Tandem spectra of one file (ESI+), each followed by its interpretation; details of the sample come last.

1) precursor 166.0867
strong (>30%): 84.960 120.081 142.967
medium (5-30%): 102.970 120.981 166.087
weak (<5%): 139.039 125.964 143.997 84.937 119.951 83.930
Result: Composition C9H12NO2+; not identified further. Some main peaks are unassigned, so the spectrum may be mixed. RT = 0.8 min

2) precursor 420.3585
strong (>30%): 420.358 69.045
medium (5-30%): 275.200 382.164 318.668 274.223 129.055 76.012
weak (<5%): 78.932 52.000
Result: Fragments with one fitting formula: 69.045 C3H5N2+. Formula candidates: C25H46N3O2+, score 0.36. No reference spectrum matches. RT = 5.3 min

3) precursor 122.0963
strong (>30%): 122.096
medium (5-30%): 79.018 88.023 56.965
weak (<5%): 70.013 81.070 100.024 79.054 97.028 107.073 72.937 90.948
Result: Ion formula probably C8H12N+. The call may need more than this one scan. RT = 5.6 min

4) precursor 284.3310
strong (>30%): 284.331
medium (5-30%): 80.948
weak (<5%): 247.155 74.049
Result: Ion formula probably C19H42N+. RT = 7.2 min

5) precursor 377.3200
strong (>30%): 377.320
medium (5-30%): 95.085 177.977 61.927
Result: Ion formula probably C28H41+. This scan alone may not settle the call. RT = 7.7 min

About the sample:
Sample origin: Homo sapiens
Mass spectrometer: Q Exactive
Sample metadata: method: C18 positive mode Q Exactive; clinical group: sleep deprivation; material: blood plasma; extract: methanol-water (4:1); time: Visit2; sampling clock time: 23:15
Dataset: ONR Primary - Human-Plasma
Repository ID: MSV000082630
